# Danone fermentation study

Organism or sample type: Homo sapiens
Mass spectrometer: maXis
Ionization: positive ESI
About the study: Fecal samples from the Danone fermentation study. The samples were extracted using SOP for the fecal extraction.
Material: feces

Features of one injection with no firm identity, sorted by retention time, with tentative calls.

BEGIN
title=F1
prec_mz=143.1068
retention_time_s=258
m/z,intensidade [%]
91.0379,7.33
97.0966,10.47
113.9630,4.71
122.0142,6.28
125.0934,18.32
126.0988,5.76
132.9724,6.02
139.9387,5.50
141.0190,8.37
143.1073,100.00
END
Likely formula C8H14O2 ([M+H]+, ion C8H15O2+).

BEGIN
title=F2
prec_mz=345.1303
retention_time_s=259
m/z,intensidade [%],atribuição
97.1041,5.45,
105.0339,32.42,C7H5O+
109.0673,5.61,
119.0879,5.91,
135.0431,13.18,
139.1725,6.51,
163.0760,100.00,C10H11O2+
164.0788,13.18,
165.0893,5.00,C8H14NaO2+
167.1067,6.06,C10H15O2+
179.0510,4.54,
180.0734,5.15,
181.0762,5.76,
187.0721,4.54,C10H12NaO2+
196.9971,5.76,
211.1374,4.70,
227.0898,5.15,C9H16NaO5+
228.1303,5.00,
228.1707,4.85,
283.0423,5.76,
343.1804,4.85,
345.1330,48.95,precursor
END
Best ion formula, uncertain: C17H22NaO6+.

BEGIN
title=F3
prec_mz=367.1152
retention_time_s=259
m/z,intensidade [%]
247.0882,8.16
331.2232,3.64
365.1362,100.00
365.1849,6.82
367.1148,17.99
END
Best ion formula, uncertain: C19H20NaO6+. This scan alone may not settle the call. Much of the strong signal is not assigned to this ion.

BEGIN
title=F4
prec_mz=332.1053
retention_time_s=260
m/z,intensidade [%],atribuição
105.0316,3.16,
126.0609,3.24,
140.0139,26.61,
141.0166,5.21,
149.0601,100.00,C9H9O2+
150.0633,14.38,
177.0280,9.32,
185.0341,3.24,
195.0396,6.79,
201.9784,3.87,
314.2733,4.82,
332.1052,92.87,precursor
END
Likely formula C18H18ClNO3 ([M+H]+, ion C18H19ClNO3+). This scan alone may not settle the call.

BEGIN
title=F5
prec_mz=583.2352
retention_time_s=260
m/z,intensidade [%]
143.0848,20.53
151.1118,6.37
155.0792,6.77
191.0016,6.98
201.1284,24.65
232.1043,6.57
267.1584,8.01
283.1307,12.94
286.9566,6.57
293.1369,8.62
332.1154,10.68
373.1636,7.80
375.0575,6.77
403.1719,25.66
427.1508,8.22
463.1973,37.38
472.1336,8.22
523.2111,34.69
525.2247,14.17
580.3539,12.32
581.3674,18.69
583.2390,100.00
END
Best ion formula, uncertain: C26H40NaO13+. This scan alone may not settle the call.

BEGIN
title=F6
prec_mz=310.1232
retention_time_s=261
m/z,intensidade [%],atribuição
100.0214,36.35,C4H6NS+
105.0331,5.86,C7H5O+
116.0168,23.73,C4H6NOS+
118.0323,36.82,C4H8NOS+
120.0265,7.09,
127.1119,6.78,C8H15O+
139.1133,6.32,
143.0528,9.25,C7H11OS+
149.0587,13.26,
166.9559,100.00,C3H4O4PS+
181.1296,5.24,
184.9685,20.96,
197.9931,6.16,
223.0217,22.80,
248.1659,6.63,
254.0625,34.52,C8H17NO4PS+ loss of C4H8
277.2203,5.39,
279.0857,8.63,
291.1959,9.55,
293.2060,12.48,
308.1956,6.93,
310.1209,43.46,precursor
END
Likely formula C12H24NO4PS ([M+H]+, ion C12H25NO4PS+).

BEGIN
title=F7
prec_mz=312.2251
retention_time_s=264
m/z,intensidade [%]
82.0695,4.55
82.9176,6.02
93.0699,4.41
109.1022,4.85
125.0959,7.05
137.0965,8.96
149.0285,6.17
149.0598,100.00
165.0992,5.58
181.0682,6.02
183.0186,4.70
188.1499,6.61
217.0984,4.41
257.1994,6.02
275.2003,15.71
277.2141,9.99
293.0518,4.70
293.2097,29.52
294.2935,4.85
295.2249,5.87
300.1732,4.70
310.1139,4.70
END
Best ion formula, uncertain: C18H31O4+. What was isolated is the M+1 isotope of that ion.

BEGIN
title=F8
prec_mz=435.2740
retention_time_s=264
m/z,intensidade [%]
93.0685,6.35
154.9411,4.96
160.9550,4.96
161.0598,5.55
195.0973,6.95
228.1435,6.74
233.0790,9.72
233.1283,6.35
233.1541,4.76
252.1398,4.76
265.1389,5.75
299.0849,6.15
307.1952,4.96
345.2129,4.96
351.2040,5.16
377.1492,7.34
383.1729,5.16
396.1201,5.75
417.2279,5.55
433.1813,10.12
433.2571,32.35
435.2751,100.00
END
Best ion formula, uncertain: C25H39O6+. This scan alone may not settle the call.

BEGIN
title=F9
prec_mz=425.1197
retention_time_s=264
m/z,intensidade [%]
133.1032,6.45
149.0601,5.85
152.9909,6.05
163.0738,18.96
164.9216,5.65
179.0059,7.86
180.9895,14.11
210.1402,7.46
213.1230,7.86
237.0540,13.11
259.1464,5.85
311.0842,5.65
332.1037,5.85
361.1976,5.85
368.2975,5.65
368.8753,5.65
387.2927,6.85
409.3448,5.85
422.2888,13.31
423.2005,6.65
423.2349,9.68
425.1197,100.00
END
Best ion formula, uncertain: C21H22NaO8+. This scan alone may not settle the call.

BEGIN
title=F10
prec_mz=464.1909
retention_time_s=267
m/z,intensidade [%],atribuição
89.0584,11.07,
105.0379,9.28,
149.0231,57.86,C8H5O3+
149.0598,100.00,C9H9O2+
150.0246,5.36,
150.0641,5.54,
178.9765,6.07,
193.0830,12.85,
194.0976,9.28,C14H12N+
237.0770,16.78,C12H13O5+
238.0792,9.28,
241.1433,8.39,C13H21O4+
243.0588,6.25,
245.1108,8.22,
251.1140,6.79,C10H19O7+
341.1007,36.79,
342.1033,16.97,
364.1338,5.89,
379.1026,5.36,C18H19O9+ loss of C5H11N
385.1368,7.50,
429.2503,9.47,
462.2388,6.25,
END
Likely formula C23H26O9 ([M+NH4]+, ion C23H30NO9+). This scan alone may not settle the call.

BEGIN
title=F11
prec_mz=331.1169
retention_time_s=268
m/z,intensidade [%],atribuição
105.0354,6.35,
121.0267,11.79,
149.0590,100.00,C9H9O2+
150.0631,5.95,
165.0550,33.28,C9H9O3+
215.0234,3.23,
END
Likely formula C18H18O6 ([M+H]+, ion C18H19O6+). This scan alone may not settle the call.

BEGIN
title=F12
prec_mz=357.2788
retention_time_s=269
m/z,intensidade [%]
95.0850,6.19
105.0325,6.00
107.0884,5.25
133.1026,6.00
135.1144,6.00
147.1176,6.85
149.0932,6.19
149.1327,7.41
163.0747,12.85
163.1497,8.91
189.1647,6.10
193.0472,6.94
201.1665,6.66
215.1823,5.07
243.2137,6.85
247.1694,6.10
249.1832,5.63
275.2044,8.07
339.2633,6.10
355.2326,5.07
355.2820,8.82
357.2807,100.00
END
The ion is C24H37O2+.

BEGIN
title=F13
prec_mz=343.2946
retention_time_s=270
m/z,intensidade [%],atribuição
105.0351,8.72,
125.0986,3.33,
133.0986,3.01,
163.0748,100.00,C10H11O2+
164.0767,17.20,
183.1755,5.31,
217.0759,3.41,
240.2326,90.23,C15H30NO+
241.2333,13.55,
278.1008,3.41,
305.1857,4.52,
343.2929,12.92,precursor
END
Best ion formula, uncertain: C19H39N2O3+. This scan alone may not settle the call.

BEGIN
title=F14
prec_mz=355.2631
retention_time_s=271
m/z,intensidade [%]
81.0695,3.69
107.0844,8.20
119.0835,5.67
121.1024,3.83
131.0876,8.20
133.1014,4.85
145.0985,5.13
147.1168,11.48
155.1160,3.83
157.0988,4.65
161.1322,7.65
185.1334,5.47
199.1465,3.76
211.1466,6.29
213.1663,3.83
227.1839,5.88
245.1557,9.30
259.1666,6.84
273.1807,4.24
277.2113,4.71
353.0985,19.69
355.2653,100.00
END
The ion is C24H35O2+.

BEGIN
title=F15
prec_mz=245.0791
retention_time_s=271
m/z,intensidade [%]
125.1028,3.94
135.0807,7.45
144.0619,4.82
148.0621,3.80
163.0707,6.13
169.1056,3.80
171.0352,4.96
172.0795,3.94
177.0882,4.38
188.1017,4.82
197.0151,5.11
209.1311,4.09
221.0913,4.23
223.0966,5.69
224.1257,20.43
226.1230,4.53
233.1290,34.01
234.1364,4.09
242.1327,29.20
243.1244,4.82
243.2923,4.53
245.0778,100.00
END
Best ion formula, uncertain: C12H14NaO4+. This scan alone may not settle the call.
